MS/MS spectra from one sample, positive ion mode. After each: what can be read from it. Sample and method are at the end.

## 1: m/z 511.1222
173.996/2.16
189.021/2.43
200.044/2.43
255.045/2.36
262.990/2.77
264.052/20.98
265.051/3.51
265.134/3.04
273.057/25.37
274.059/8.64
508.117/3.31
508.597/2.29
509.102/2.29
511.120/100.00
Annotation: Ion formula probably C24H24NaO11+. RT = 1.0 min

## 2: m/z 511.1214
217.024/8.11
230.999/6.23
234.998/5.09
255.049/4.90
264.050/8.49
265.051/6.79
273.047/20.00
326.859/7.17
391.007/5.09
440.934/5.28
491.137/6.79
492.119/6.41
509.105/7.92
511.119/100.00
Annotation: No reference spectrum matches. Formula: undetermined. RT = 1.1 min

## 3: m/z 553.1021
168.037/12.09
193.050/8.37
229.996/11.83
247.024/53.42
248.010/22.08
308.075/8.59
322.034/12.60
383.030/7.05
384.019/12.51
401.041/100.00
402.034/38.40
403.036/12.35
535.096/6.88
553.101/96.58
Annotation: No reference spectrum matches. Formula candidates: C15H25N2O20+ (score 0.18, explains 96%). RT = 2.8 min

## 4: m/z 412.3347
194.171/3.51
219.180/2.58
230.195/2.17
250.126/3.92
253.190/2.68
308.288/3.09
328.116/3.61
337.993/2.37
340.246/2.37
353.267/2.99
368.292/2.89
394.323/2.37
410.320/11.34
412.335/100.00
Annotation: Ion formula probably C26H42N3O+. A better scan would help confirm this. RT = 3.2 min

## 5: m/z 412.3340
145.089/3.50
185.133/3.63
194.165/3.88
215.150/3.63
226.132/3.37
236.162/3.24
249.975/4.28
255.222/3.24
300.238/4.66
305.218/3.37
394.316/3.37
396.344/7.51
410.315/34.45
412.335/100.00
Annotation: Ion formula probably C26H42N3O+. A better scan would help confirm this. RT = 3.3 min

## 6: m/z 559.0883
219.104/18.25
248.154/21.17
258.020/21.17
269.040/19.70
288.038/21.17
440.064/27.00
445.066/29.20
467.063/28.47
468.077/35.77
478.805/18.98
495.087/100.00
496.108/35.03 <C21H23N5NaO4S2+ loss of HNOS>
553.273/19.70
559.082/73.00
Annotation: Ion formula probably C21H24N6NaO5S3+. RT = 3.3 min

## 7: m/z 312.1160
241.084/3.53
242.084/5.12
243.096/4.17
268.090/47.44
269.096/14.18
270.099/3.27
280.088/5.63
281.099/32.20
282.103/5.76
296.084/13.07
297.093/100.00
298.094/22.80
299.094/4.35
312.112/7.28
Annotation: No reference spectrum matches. Formula candidates: C19H19ClNO+ (score 0.55, explains 70%); C17H18N3OS+ (score 0.10, explains 65%). Top candidate: [M+H]+ of C19H18ClNO. Assuming C19H19ClNO+: peaks explained: 296.084 C18H15ClNO+, 280.088 C18H15ClN+, 268.090 C17H15ClN+. RT = 3.8 min

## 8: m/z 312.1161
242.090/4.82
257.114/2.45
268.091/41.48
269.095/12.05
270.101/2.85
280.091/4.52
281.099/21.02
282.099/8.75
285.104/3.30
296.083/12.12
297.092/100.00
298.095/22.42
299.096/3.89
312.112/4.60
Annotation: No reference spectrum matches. Formula candidates: C17H18N3OS+ (score 0.10, explains 58%). RT = 3.9 min

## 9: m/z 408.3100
150.092/9.09 <C9H12NO+>
184.890/7.28
206.143/12.00
222.191/8.36
248.164/8.00 <C15H22NO2+ loss of C9H20O2>
249.179/8.00
250.182/100.00 <C15H24NO2+ loss of C9H18O2>
251.187/20.73
266.176/7.64 <C15H24NO3+ loss of C9H18O>
278.192/9.82
329.237/11.64
383.218/9.82
405.269/10.55
405.405/13.45
Annotation: Ion formula probably C24H42NO4+. A better scan would help confirm this. RT = 5.1 min

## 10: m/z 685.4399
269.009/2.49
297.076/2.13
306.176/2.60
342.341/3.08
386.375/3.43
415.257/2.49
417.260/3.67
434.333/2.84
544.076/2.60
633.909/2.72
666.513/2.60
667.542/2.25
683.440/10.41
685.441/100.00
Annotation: The ion is C42H63NaO4P+. Another ion of the same compound would help confirm this. RT = 5.6 min

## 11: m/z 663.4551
383.151/18.40
439.208/83.30
440.202/9.72
441.215/10.78
495.266/100.00 <C30H40O4P+ loss of C12H24>
496.272/46.92
551.327/65.14 <C34H48O4P+ loss of C8H16>
552.337/24.95
553.338/10.15
559.520/11.84
607.390/55.18 <C38H56O4P+ loss of C4H8>
608.396/32.35
609.399/12.48
663.451/27.49 <C42H64O4P+ precursor>
Annotation: Likely Tris(2,4-di-tert-butylphenyl)phosphate, CC(C)(C)c1ccc(OP(=O)(Oc2ccc(C(C)(C)C)cc2C(C)(C)C)Oc2ccc(C(C)(C)C)cc2C(C)(C)C)c(C(C)(C)C)c1 (C42H63O4P, [M+H]+). Likely class: Organic phosphoric acids and derivatives. RT = 5.8 min.
Structure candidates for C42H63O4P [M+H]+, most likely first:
Tris(2,4-di-tert-butylphenyl)phosphate, CC(C)(C)c1ccc(OP(=O)(Oc2ccc(C(C)(C)C)cc2C(C)(C)C)Oc2ccc(C(C)(C)C)cc2C(C)(C)C)c(C(C)(C)C)c1 81%
none of these 19%

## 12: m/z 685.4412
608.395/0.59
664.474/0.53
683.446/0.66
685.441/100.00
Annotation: The ion is C42H63NaO4P+. Another ion of the same compound would help confirm this. RT = 5.8 min

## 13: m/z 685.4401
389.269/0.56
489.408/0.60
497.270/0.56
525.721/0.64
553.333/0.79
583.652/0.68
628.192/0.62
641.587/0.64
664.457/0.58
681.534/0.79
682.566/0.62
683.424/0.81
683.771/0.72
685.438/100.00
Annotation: The ion is C42H63NaO4P+. Another ion of the same compound would help confirm this. RT = 5.8 min

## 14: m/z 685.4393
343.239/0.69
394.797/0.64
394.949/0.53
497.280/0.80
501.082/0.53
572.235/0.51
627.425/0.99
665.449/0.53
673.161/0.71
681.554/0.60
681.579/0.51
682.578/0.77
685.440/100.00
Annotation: The ion is C42H63NaO4P+. Another ion of the same compound would help confirm this. RT = 5.8 min

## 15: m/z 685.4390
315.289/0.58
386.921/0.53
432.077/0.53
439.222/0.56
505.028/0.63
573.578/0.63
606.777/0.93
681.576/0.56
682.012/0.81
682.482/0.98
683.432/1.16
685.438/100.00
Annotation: Ion formula probably C42H63NaO4P+. Another ion of the same compound would help confirm this. RT = 5.8 min

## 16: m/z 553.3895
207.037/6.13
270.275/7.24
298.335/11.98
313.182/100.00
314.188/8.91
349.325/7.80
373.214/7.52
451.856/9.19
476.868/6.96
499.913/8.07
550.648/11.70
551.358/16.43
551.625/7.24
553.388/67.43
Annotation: Ion formula probably C30H58NaO5S+. A better scan would help confirm this. RT = 6.0 min.
Structure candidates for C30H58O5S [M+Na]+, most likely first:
Didodecyl 3,3'-sulphinylbispropionate, CCCCCCCCCCCCOC(=O)CC[S+]([O-])CCC(=O)OCCCCCCCCCCCC 24%
none of these 76%

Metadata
Acquired on: microQTOF
Run type: standard
Method: microQTOF
Title: Freshwater Cyanobacteria Standards University of Hawaii at Manoa
